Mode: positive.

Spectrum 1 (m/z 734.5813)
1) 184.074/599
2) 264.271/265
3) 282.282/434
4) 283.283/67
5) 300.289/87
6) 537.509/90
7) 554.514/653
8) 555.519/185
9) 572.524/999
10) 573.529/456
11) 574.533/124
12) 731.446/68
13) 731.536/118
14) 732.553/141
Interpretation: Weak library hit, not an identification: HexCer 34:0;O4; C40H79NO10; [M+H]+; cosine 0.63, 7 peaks. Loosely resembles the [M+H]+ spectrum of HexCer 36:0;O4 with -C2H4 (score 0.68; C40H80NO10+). Candidate ion formulas, none certain: C39H81N3O7P+ 0.10. Neutral losses: C6H10O5 to 572.524, C6H12O6 to 554.514. tR 11.8 min.

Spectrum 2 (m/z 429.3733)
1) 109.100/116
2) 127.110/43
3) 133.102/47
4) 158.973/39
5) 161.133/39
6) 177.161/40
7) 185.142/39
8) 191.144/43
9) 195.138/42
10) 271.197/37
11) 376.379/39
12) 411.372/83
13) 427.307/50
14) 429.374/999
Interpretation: Fragments: 195.138 C12H19O2+, 191.144 C13H19O+, 161.133 C12H17+, 133.102 C10H13+, 109.100 C8H13+. Ion formula probably C29H49O2+. tR 11.8 min.

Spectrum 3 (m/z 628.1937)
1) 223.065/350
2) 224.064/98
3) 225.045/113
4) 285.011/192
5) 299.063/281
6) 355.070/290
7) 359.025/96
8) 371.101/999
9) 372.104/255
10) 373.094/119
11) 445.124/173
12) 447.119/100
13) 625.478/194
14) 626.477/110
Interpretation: Likely siloxane background ion. Estimated probability 0.95. tR 11.4 min.

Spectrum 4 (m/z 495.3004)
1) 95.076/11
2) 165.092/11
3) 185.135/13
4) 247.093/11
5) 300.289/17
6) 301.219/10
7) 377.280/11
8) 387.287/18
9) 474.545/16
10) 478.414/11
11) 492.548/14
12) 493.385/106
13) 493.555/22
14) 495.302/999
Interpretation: Ion formula C29H45NaO3P+; adduct and structure open. This ion alone may not settle the call. tR 11.7 min.

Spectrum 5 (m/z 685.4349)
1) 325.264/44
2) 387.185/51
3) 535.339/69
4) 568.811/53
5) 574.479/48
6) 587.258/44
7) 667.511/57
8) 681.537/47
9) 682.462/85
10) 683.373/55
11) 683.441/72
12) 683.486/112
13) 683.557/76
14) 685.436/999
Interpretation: Ion formula probably C42H63NaO4P+. This ion alone may not settle the call. tR 11.4 min.

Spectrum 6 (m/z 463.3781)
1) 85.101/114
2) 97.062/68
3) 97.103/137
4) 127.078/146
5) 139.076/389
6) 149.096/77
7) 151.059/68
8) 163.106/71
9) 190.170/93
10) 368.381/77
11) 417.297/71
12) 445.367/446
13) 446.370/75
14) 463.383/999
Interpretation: Ion formula C29H51O4+; adduct and structure open. A better scan would help confirm this. Estimated probability 0.90. tR 11.9 min.

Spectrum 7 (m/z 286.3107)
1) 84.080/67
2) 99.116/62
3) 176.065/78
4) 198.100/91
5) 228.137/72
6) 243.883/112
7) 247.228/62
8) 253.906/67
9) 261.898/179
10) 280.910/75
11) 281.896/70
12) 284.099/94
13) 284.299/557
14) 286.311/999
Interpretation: Ion formula probably C18H40NO+. A better scan would help confirm this. tR 11.6 min.

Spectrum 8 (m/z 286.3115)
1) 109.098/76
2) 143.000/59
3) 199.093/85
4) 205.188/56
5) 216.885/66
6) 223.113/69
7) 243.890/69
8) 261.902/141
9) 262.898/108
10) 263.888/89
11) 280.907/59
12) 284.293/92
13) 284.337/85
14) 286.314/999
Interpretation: Ion formula probably C18H40NO+. A better scan would help confirm this. tR 12.0 min.

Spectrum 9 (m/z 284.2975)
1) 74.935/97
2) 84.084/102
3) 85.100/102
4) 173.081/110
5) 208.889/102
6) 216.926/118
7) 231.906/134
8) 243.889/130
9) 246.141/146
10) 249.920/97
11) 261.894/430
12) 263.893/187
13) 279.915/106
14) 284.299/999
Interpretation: Ion formula probably C18H38NO+. A better scan would help confirm this. Some main peaks are unassigned, so the spectrum may be mixed. tR 12.0 min.

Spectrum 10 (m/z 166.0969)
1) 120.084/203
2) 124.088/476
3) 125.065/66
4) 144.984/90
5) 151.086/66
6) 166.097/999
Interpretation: C8H12N3O+; most likely C8H11N3O as [M+H]+. No structure assigned. A better scan would help confirm this. Estimated probability 0.80. tR 11.5 min.

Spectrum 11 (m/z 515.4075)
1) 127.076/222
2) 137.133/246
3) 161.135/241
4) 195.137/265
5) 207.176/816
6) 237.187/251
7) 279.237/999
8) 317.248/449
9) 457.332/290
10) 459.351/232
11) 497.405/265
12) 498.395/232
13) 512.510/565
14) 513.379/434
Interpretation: Ion formula probably C33H55O4+. A better scan would help confirm this. Estimated probability 0.88. tR 12.0 min.

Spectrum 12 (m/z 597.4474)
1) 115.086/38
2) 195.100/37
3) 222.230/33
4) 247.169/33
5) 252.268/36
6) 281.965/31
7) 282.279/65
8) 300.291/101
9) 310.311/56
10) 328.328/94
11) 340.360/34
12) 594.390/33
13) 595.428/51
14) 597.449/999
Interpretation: Ion formula probably C38H61O5+. A better scan would help confirm this. tR 11.5 min.

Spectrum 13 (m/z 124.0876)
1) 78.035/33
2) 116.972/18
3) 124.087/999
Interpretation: C6H10N3+; most likely C6H9N3 as [M+H]+. No structure assigned. A better scan would help confirm this. Estimated probability 0.73. tR 11.7 min.
Chance of each structure for C6H9N3 [M+H]+: benzene-1,3,5-triamine, Nc1cc(N)cc(N)c1 (0.28); benzene-1,2,4-triamine, Nc1ccc(N)c(N)c1 (0.07); 1,2,3,6a-tetrahydrocyclopenta[d]imidazol-6-amine, NC1=CC=C2NCNC12 (0.04); none of these (0.61)

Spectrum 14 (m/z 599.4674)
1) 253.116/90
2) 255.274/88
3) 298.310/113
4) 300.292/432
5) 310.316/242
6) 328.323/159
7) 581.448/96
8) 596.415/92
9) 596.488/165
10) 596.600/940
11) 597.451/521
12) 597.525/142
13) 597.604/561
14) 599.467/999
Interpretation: Ion formula probably C36H64NaO5+. This ion alone may not settle the call. Some main peaks are unassigned, so the spectrum may be mixed. tR 12.0 min.

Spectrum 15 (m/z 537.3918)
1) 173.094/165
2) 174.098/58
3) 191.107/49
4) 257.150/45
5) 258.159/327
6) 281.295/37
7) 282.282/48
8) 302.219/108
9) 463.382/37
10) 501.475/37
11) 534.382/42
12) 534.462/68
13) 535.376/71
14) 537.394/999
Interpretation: Ion formula probably C33H54NaO4+. This ion alone may not settle the call. Estimated probability 0.80. tR 12.0 min.

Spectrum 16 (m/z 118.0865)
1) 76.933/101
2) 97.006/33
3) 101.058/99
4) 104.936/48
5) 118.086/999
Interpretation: Ion formula probably C5H12NO2+. tR 12.1 min.

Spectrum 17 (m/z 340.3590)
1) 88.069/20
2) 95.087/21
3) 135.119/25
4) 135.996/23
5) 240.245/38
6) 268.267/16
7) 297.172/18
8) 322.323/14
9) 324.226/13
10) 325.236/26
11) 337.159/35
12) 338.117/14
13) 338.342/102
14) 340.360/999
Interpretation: Ion formula probably C22H46NO+. A better scan would help confirm this. tR 11.9 min.

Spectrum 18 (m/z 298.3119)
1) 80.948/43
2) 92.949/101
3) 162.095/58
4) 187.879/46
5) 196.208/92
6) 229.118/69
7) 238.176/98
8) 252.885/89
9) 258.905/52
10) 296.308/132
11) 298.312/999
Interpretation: Ion formula probably C19H40NO+. tR 11.9 min.

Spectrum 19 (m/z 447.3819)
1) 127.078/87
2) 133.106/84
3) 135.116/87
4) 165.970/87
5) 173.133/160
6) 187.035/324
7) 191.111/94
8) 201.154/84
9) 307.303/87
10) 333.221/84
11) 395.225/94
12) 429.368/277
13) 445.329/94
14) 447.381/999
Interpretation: Ion formula probably C29H51O3+. A better scan would help confirm this. tR 11.5 min.

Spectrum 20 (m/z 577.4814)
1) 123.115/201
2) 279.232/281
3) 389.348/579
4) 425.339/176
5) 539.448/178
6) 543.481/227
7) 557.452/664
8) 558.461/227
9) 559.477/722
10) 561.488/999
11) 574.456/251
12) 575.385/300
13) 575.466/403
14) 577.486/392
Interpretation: Ion formula probably C36H65O5+. A better scan would help confirm this. tR 11.7 min.

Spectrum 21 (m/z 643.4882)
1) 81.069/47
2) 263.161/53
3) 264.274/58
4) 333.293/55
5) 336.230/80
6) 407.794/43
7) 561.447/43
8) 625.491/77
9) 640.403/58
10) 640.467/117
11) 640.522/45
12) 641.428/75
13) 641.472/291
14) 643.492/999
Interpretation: Ion formula probably C38H68NaO6+. A better scan would help confirm this. tR 11.6 min.

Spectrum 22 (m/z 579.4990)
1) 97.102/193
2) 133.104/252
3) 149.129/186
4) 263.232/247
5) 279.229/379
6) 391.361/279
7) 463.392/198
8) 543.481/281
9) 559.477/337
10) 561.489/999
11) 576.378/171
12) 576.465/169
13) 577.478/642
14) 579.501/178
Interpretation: Main product ions: 561.489 C36H65O4+, 543.481 C36H63O3+, 463.392 C33H51O+, 391.361 C26H47O2+, 97.102 C7H13+. Ion formula probably C36H67O5+. tR 11.8 min.

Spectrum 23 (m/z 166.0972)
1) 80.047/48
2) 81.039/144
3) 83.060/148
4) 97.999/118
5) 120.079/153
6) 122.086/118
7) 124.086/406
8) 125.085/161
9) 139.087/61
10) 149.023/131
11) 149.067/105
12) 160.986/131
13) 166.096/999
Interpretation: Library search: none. No formula scored well. Neutral losses: HCN to 139.087, C2H2O to 124.086. tR 12.0 min.

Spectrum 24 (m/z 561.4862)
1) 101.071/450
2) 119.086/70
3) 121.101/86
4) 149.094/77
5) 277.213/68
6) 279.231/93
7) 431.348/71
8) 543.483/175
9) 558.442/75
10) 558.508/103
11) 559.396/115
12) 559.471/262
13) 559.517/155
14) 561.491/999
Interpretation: Ion formula probably C36H65O4+. A better scan would help confirm this. tR 11.9 min.

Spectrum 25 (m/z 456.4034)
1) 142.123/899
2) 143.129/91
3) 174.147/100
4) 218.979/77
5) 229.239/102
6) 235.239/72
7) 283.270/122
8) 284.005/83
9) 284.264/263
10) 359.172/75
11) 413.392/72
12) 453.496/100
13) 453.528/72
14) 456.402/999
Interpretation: Ion formula probably C27H54NO4+. A better scan would help confirm this. Estimated probability 0.76. tR 12.1 min.

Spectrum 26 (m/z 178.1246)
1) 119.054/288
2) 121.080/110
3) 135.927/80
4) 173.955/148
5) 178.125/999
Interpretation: Ion formula C11H16NO+; adduct and structure open. A better scan would help confirm this. tR 11.9 min.

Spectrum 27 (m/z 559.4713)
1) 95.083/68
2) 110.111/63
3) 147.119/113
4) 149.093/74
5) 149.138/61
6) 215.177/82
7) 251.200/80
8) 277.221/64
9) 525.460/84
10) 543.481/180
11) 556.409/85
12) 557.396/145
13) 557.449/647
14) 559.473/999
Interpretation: Ion formula C36H63O4+; adduct and structure open. A better scan would help confirm this. tR 11.6 min.

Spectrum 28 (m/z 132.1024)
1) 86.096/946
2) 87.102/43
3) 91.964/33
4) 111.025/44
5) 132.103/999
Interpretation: Tentatively Leucine, CC(C)CC(N)C(=O)O or a related isomer (C6H13NO2, [M+H]+). A better scan would help confirm this. Estimated probability 0.67. tR 11.7 min.
Chance of each structure for C6H13NO2 [M+H]+: Leucine, CC(C)CC(N)C(=O)O (0.67); Isoleucine, CCC(C)C(N)C(=O)O (0.04); none of these (0.29)

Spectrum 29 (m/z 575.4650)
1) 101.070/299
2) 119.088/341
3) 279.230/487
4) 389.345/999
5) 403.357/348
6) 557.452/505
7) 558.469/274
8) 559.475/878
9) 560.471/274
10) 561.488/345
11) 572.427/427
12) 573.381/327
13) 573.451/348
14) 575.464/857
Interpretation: Ion formula probably C36H63O5+. A better scan would help confirm this. tR 11.6 min.

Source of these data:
Organism: Mus musculus
Mass spectrometer: maXis
Run details: time: 11 months; treatment: high-fat diet; material: feces; extract: ethanol-water (9:1); strain: C57Bl/6; antibiotics: none; health: NASH, obese, no IgM; method: reverse phase C18, ESI positive, maXis Impact HD
Project: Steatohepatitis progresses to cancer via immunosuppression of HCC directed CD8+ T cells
